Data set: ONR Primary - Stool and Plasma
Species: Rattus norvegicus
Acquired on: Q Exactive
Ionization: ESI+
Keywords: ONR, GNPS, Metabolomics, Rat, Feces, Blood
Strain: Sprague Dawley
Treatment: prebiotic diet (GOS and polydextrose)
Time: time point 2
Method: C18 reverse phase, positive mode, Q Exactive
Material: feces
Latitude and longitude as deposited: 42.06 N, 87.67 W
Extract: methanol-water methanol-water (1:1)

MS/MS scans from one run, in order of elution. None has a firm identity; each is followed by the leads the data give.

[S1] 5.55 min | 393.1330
50.0619 15
81.0708 23
107.0496 240 C7H7O+
121.1020 22
126.0527 54
133.1011 21
147.0444 97 C9H7O2+
149.0236 36
167.0341 124 C8H7O4+
179.0340 981 C9H7O4+
180.0373 41
185.0447 27
197.0445 974 C9H9O5+
198.0487 21
205.0493 52 C11H9O4+
241.2616 21
268.2645 25
287.0916 736 C16H15O5+
288.0950 97
290.2452 43
299.0913 999 C17H15O5+ (loss of C6H6O)
300.0960 123
323.1132 25
335.3045 56
Annotation: [M+H]+ of C23H20O6; a weak lead is methylphelligrin A, COc1cc2c(c(O)c1Cc1ccccc1O)C(=O)CC(c1ccc(O)cc1)O2 or something close to it. Class: Diarylheptanoids.
Structure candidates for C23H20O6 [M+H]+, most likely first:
  COc1cc(O)c(Cc2ccccc2O)c(O)c1C(=O)C=Cc1ccc(O)cc1, p=0.17
  methylphelligrin A, COc1cc2c(c(O)c1Cc1ccccc1O)C(=O)CC(c1ccc(O)cc1)O2, p=0.14
  Methylphelligrin B, COc1cc(O)c2c(c1Cc1ccccc1O)OC(c1ccc(O)cc1)CC2=O, p=0.11
  COc1cc(O)c(Cc2ccccc2O)c2c1C(=O)CC(c1ccc(O)cc1)O2 (in silico), p=0.10
  something else, p=0.48

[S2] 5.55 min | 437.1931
69.0704 70 C5H9+
81.0707 66 C6H9+
95.0865 83 C7H11+
105.0701 103 C8H9+
109.1006 97 C8H13+
133.1011 82 C10H13+
147.0819 73
437.1945 999 C24H30NaO6+ (precursor)
Annotation: Ion formula probably C24H30NaO6+.
Structure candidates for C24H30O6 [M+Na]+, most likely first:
  CC(=O)Oc1cc2c(cc1OC(C)=O)C1CCC3(C)C(OC(C)=O)CCC3C1CC2, p=0.11
  something else, p=0.89

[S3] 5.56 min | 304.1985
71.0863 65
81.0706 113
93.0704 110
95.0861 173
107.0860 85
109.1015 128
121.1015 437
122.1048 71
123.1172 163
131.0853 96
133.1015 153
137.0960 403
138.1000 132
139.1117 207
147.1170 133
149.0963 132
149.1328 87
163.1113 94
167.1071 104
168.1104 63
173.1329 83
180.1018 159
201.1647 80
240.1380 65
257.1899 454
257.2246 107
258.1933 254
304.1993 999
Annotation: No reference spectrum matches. No formula scored well. Losses from the precursor: CH2O2 to 258.1933. Fragments with one fitting formula: 167.1071 C10H15O2+, 149.1328 C11H17+, 149.0963 C10H13O+, 147.1170 C11H15+, 139.1117 C9H15O+, 137.0960 C9H13O+, 133.1015 C10H13+, 123.1172 C9H15+, 121.1015 C9H13+, 109.1015 C8H13+, 107.0860 C8H11+, 95.0861 C7H11+, 93.0704 C7H9+.

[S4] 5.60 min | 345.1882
81.0705 34
95.0858 44 C7H11+
109.1015 212 C8H13+
129.0701 305 C10H9+
131.0855 36
135.1172 34
143.0856 151 C11H11+
145.1012 174 C11H13+
149.0419 38
155.0858 53 C12H11+
157.1011 39
169.1013 133 C13H13+
171.1172 38
177.0733 999 C11H13S+
178.0769 68
181.1013 63 C14H13+
191.0891 86 C12H15S+
193.1043 35
195.1171 124 C15H15+
203.0889 79 C13H15S+
209.1324 44 C16H17+
217.1045 335 C14H17S+
229.1045 48 C15H17S+
243.1193 34
251.1794 245 C19H23+ (loss of C2H6O2S)
299.1825 705 C20H27S+ (loss of CH2O2)
300.1849 56
345.1884 856 C21H29O2S+ (precursor)
Annotation: C21H29O2S+; most likely C21H28O2S as [M+H]+. No structure assigned. Class: Prenol lipids.

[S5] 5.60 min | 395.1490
76.0239 21
107.0495 999 C7H7O+
108.0530 34
141.0549 39
144.8968 23
149.0603 51 C9H9O2+
153.0547 391 C8H9O3+
157.1007 29
177.0551 94 C10H9O3+
179.0340 47 C9H7O4+
183.0655 204 C9H11O4+
195.0651 721 C10H11O4+
196.0688 52
197.0446 26
207.0654 68 C11H11O4+
208.8406 28
247.0970 47 C14H15O4+
251.0833 28
283.0974 69 C17H15O4+
288.0954 26
289.1068 316 C16H17O5+
300.0945 34
301.1069 579 C17H17O5+ (loss of C6H6O)
302.1099 36
303.9610 27
348.1984 30
353.2068 29
Annotation: [M+H]+ of C23H22O6; best candidate, uncertain: COc1cc(O)c(Cc2ccccc2O)c(O)c1C(=O)CCc1ccc(O)cc1. Class: Diarylheptanoids.
Structure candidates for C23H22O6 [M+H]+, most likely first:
  COc1cc(O)c(Cc2ccccc2O)c(O)c1C(=O)CCc1ccc(O)cc1, p=0.59
  something else, p=0.41

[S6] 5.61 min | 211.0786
56.9659 39
107.0494 89 C7H7O+
107.0860 76 C8H11+
109.0650 59 C7H9O+
117.0700 74 C9H9+ (loss of C2H6O2S)
121.0654 42 C8H9O+ (loss of C3H6OS)
124.1181 49
135.0806 327 C9H11O+ (loss of C2H4OS)
145.0650 52 C10H9O+ (loss of CH6OS)
155.0858 153
163.0754 999 C10H11O2+ (loss of CH4S)
164.0833 93
165.0916 50 C10H13O2+ (loss of CH2S)
169.1009 83
193.0691 47 C11H13OS+ (loss of H2O)
196.0545 93
197.1012 65
211.0785 227 C11H15O2S+ (precursor)
Annotation: C11H15O2S+; most likely C11H14O2S as [M+H]+. No structure assigned.

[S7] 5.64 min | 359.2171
66.9670 43
81.0706 57 C6H9+
93.0702 89 C7H9+
95.0861 47 C7H11+
107.0861 63 C8H11+
109.1016 52 C8H13+
117.9476 48
135.1171 112 C10H15+
145.1008 48 C11H13+
341.2068 207 C17H29N2O5+ (loss of H2O)
359.2170 999 C17H31N2O6+ (precursor)
Annotation: Ion formula probably C17H31N2O6+. A better scan would help confirm this.
Structure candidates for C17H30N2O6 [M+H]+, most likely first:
  Bengamide E, COC(C(=O)NC1CCCCNC1=O)C(O)C(O)C(O)C=CC(C)C, p=0.14
  CCC12CN3CC(CC)(CN(C1)C3C(O)C(O)C(O)C(O)CO)C2=O, p=0.06
  COC(C(=O)N1CCCCC(N)C1=O)C(O)C(O)C(O)C=CC(C)C, p=0.03
  something else, p=0.77

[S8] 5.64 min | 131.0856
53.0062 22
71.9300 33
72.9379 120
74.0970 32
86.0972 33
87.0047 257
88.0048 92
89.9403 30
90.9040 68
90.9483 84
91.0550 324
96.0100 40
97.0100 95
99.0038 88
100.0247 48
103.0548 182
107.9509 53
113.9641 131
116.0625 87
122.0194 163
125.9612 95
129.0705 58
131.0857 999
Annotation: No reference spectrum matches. No formula scored well. Losses from the precursor: C2H4 to 103.0548. Fragments with one fitting formula: 129.0705 C10H9+, 103.0548 C8H7+.

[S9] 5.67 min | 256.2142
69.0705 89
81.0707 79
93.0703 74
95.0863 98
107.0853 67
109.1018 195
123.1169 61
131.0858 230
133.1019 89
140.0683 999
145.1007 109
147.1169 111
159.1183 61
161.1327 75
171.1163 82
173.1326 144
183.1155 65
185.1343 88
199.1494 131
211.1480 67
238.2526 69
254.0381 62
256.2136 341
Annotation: Ion formula probably C19H27+. What was isolated is the M+1 isotope of that ion.

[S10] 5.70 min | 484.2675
57.0708 58 C4H9+
60.0451 73 C2H6NO+
69.0707 63 C5H9+
71.0863 66 C5H11+
81.0705 58 C6H9+
83.0861 70 C6H11+
85.1014 49 C6H13+
88.0399 503 C3H6NO2+
95.0861 100 C7H11+
106.0502 263 C3H8NO3+
109.1014 96 C8H13+
121.0457 52
147.1171 40 C11H15+
155.0102 248 C3H8O5P+
214.2603 48
299.2251 48
299.2581 999 C18H35O3+
300.2612 62
312.2507 86
379.2251 145 C18H36O6P+
Annotation: Tentatively the lipid LPS 15:0 (C21H42NO9P, [M+H]+).

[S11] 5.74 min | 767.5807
81.0705 71 C6H9+
95.0861 62 C7H11+
107.0859 46 C8H11+
109.1016 59 C8H13+
119.0858 28
121.1013 59 C9H13+
133.1013 38
135.1170 81 C10H15+
147.1168 59 C11H15+
149.1326 74 C11H17+
161.1325 58 C12H17+
163.1481 50 C12H19+
175.1483 63 C13H19+
181.1221 39
189.1639 45 C14H21+
195.1381 73 C12H19O2+
201.1640 36
215.1796 98 C16H23+
221.1538 53 C14H21O2+
229.1951 49 C17H25+
243.2106 59 C18H27+
247.1694 61 C16H23O2+
261.1848 45 C17H25O2+
275.2011 49 C18H27O2+
321.2575 69 C24H33+
339.2683 141 C24H35O+
357.2789 999 C24H37O2+
358.2820 101
Annotation: [M+H]+ of C48H78O7; a weak lead is CC(CCC(=O)OC1CCC2(C)C(CCC3C2CC(O)C2(C)C(C(C)CCC(=O)O)CCC32)C1)C1CCC2C3CCC4CC(O)CCC4(C)C3CC(O)C12C or something close to it. Class: Steroids and steroid derivatives.

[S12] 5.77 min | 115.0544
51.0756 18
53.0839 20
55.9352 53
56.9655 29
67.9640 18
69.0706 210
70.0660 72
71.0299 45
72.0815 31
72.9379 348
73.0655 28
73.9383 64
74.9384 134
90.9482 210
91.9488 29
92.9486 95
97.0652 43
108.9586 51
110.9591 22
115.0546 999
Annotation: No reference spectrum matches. No formula scored well.

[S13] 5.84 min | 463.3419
55.0550 29
55.9224 33
63.0609 30
69.0706 134 C5H9+
81.0708 41 C6H9+
83.0862 76 C6H11+
95.0860 48 C7H11+
133.1006 44 C10H13+
181.0495 57 C9H9O4+
195.0653 112 C10H11O4+
209.0809 67 C11H13O4+
223.0971 111 C12H15O4+
237.1118 126 C13H17O4+
251.1286 56 C14H19O4+
265.1458 58
299.2568 64
419.2163 95
420.2199 203
423.1732 44
435.2937 43
438.1357 47
445.3316 999 C28H45O4+ (loss of H2O)
445.3925 57
446.3347 173
463.3421 101 C28H47O5+ (precursor)
Annotation: Ion formula probably C28H47O5+.

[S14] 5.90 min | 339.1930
321.1827 999 C20H26NaO2+ (loss of H2O)
322.1863 118
339.1935 199 C20H28NaO3+ (precursor)
Annotation: Ion formula probably C20H28NaO3+.

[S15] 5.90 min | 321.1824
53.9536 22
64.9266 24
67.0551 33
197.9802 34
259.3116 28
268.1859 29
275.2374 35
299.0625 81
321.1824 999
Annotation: Ion formula C20H26NaO2+; adduct and structure open. This ion alone may not settle the call.

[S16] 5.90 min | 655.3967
52.8999 27
115.0886 33
131.0495 33
321.1825 999 C20H26NaO2+
322.1865 126
339.1933 591 C20H28NaO3+
340.1982 66
354.3597 36
399.1189 37
433.1454 37
489.5884 34
Annotation: Ion formula probably C40H56NaO6+.

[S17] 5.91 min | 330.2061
50.9156 20
54.0309 25
95.0861 47 C7H11+
107.0860 61 C8H11+
121.1016 51 C9H13+
123.1175 31 C9H15+
193.8770 29
202.1225 224 C13H16NO+
205.9440 35
214.1236 66 C14H16NO+
242.1542 44 C16H20NO+ (loss of C4H8O2)
252.1868 74
267.1725 40
284.2018 153 C19H26NO+ (loss of CH2O2)
330.2065 999 C20H28NO3+ (precursor)
Annotation: C20H28NO3+; most likely C20H27NO3 as [M+H]+. No structure assigned.
Structure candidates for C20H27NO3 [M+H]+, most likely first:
  CC(C)c1ccc2c(c1)NC(=O)CC1C(C)(C(=O)O)CCCC21C, p=0.30
  CC(C)c1ccc2c(c1)C(=NO)CC1C(C)(C(=O)O)CCCC21C, p=0.14
  CC1(C(=O)O)CCCC2(C)C1CCC1(C)C3=C(CCC12)C(=O)N=C3 (in silico), p=0.07
  something else, p=0.49

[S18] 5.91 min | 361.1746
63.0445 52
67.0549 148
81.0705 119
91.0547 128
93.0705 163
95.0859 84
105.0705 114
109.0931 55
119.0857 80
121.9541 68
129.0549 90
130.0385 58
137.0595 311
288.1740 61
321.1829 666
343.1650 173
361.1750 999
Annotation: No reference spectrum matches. Formula candidates: C15H31NaO6P+ 0.31. Losses from the precursor: H2O to 343.1650. Fragments with one fitting formula: 129.0549 C6H9O3+, 119.0857 C9H11+, 105.0705 C8H9+, 95.0859 C7H11+, 93.0705 C7H9+, 91.0547 C7H7+, 81.0705 C6H9+, 67.0549 C5H7+, 63.0445 C2H7O2+.

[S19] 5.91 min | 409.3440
50.0703 36
67.9507 47
69.0706 63 C5H9+
79.0062 59
81.0705 82 C6H9+
83.0861 71 C6H11+
84.0814 999 C5H10N+
95.0860 85 C7H11+
107.0861 66 C8H11+
109.1017 92 C8H13+
130.0866 143 C6H12NO2+
133.1016 62 C10H13+
149.0958 258 C10H13O+
159.1179 52 C12H15+
163.1495 54
191.0684 51
214.9525 47
235.9135 51
253.1953 52
346.3103 115 C23H40NO+ (loss of CH5NO2)
409.3452 214 C24H45N2O3+ (precursor)
Annotation: Tentatively the lipid FA 18:2 amide of lysine (C24H44N2O3, [M+H]+).
